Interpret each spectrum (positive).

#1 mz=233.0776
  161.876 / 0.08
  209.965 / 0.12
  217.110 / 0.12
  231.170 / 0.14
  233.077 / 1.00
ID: Best ion formula, uncertain: C11H14NaO4+. This scan alone may not settle the call. Eluted at 1.1 min.

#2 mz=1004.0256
  84.079 / 0.12
  157.087 / 0.26 C8H13O3+
  354.876 / 0.14
  368.955 / 0.10
  445.193 / 0.11
  465.129 / 0.15
  526.257 / 0.20
  534.956 / 0.18
  544.000 / 0.11
  673.856 / 0.10 C30H15Br3NO3+
  684.593 / 0.17
  745.960 / 0.11
  793.096 / 0.09
  872.050 / 0.16 C43H41Br3NO4+
  872.103 / 0.10 C43H40Br2NO9+
  885.746 / 0.08
  903.861 / 0.16
  922.017 / 0.08 C42H39Br3NO8+ (loss of C4H2O2)
  939.545 / 0.10
  943.859 / 0.11
  944.006 / 1.00 C44H37Br3NO8+ (loss of C2H4O2)
  944.986 / 0.33 C44H36Br3O9+ (loss of C2H5NO)
ID: Best ion formula, uncertain: C46H41Br3NO10+. Estimated probability 0.54. Eluted at 1.1 min.

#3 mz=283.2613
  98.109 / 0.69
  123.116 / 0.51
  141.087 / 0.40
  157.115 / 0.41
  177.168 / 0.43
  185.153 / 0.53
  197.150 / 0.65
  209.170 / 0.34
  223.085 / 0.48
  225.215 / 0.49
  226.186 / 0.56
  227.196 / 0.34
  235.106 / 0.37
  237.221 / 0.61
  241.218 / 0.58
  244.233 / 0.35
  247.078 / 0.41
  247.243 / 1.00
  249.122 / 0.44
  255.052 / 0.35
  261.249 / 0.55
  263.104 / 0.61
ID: Best ion formula, uncertain: C18H35O2+. Much of the strong signal is not assigned to this ion. Eluted at 1.2 min.

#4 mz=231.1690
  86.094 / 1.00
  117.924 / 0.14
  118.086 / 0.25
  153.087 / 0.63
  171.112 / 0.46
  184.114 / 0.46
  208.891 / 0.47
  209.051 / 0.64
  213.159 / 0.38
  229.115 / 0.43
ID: Mass differences fit H2O to 213.159. By mass alone: 118.086 C5H12NO2+. Eluted at 1.2 min.

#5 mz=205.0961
  144.078 / 0.02
  146.059 / 0.11 C9H8NO+ (loss of C2H5NO)
  147.063 / 0.03
  159.090 / 0.04
  170.060 / 0.02
  188.069 / 1.00 C11H10NO2+ (loss of NH3)
  189.072 / 0.11
  205.097 / 0.18 precursor
ID: [M+H]+ of C11H12N2O2, probably Tryptophan, NC(Cc1c[nH]c2ccccc12)C(=O)O. Estimated probability 0.83. Eluted at 1.3 min.
Ranked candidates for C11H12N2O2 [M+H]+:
- Tryptophan, NC(Cc1c[nH]c2ccccc12)C(=O)O, p=83%
- not listed, p=17%

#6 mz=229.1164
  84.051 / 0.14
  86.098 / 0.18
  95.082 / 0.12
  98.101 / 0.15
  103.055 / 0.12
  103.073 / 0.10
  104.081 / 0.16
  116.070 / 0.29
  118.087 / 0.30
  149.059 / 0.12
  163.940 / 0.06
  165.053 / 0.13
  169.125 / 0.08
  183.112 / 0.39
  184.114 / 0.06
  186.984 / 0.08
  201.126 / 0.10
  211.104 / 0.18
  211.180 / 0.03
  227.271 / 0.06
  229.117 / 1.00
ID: Ion formula C10H17N2O4+; adduct and structure open. This scan alone may not settle the call. Eluted at 1.4 min.

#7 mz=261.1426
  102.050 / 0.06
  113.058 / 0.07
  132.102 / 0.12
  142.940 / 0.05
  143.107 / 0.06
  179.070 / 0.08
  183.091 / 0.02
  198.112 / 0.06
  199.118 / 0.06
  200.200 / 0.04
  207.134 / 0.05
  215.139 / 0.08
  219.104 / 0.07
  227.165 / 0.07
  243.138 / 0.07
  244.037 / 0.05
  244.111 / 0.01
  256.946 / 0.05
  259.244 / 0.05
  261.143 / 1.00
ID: Ion formula C11H21N2O5+; adduct and structure open. This scan alone may not settle the call. Eluted at 1.4 min.

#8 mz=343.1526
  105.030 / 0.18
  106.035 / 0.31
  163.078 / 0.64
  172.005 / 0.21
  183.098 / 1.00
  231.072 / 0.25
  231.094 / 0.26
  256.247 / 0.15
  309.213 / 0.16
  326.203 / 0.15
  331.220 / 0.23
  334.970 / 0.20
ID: Best ion formula, uncertain: C20H23O5+. This scan alone may not settle the call. Much of the strong signal is not assigned to this ion. Eluted at 1.4 min.

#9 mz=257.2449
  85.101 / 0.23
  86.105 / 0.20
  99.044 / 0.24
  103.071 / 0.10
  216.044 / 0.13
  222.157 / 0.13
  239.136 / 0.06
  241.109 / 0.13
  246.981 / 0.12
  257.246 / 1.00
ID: Best ion formula, uncertain: C16H33O2+. This scan alone may not settle the call. Eluted at 1.5 min.

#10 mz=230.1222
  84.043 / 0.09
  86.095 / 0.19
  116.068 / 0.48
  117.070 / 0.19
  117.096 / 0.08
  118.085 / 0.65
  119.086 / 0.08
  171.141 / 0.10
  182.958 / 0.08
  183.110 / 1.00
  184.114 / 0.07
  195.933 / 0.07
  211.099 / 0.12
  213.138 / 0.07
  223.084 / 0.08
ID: Ion formula C10H17N2O4+; adduct and structure open. The selected precursor is its M+1 isotope peak. Eluted at 1.5 min.

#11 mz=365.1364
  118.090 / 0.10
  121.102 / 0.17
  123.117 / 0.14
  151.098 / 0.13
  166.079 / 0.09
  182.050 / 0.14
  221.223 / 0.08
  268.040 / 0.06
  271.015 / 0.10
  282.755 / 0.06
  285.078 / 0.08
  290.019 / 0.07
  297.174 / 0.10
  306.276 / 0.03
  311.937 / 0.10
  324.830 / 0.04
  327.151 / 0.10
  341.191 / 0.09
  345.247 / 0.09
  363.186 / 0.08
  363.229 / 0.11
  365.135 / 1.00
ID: Best ion formula, uncertain: C20H22NaO5+. Another ion of the same compound would help confirm this. Eluted at 1.6 min.

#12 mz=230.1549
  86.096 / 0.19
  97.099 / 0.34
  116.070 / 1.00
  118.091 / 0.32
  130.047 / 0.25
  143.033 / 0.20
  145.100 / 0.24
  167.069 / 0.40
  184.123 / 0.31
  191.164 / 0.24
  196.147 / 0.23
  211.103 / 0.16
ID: By mass alone: 86.096 C5H12N+. Often a marker: 86.096 (leucine or isoleucine immonium); isomers are possible. Eluted at 1.6 min.

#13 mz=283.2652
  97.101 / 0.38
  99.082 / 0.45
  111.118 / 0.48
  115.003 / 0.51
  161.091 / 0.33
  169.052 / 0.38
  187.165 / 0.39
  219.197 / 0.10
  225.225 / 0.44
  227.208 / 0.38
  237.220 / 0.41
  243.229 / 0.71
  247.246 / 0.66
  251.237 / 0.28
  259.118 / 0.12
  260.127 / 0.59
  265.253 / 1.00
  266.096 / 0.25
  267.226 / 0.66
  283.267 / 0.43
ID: Ion formula C18H35O2+; adduct and structure open. This scan alone may not settle the call. Eluted at 1.7 min.

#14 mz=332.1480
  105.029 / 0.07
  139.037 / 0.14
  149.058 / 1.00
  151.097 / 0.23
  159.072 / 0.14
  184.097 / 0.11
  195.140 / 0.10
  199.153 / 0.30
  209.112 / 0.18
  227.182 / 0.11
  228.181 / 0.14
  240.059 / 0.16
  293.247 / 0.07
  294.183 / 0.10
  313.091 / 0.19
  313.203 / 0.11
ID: Best ion formula, uncertain: C18H22NO5+. This scan alone may not settle the call. Eluted at 1.7 min.

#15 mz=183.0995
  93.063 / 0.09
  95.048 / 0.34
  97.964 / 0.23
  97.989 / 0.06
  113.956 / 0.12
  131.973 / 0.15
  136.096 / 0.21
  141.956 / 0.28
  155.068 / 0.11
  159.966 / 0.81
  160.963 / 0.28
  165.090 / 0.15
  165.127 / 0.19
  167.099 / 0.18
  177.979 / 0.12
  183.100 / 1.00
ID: Best ion formula, uncertain: C8H16NaO3+. Much of the strong signal is not assigned to this ion. Eluted at 1.7 min.

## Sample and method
Species: Homo sapiens
MS platform: maXis
Preparation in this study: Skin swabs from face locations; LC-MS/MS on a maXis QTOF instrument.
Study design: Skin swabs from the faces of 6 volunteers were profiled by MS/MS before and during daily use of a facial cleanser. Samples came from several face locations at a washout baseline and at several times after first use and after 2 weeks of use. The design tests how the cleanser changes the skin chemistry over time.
Sample metadata: time: day 1, 0 hours after first use; treatment: Colgate facial cleanser; material: facial skin swab
Project: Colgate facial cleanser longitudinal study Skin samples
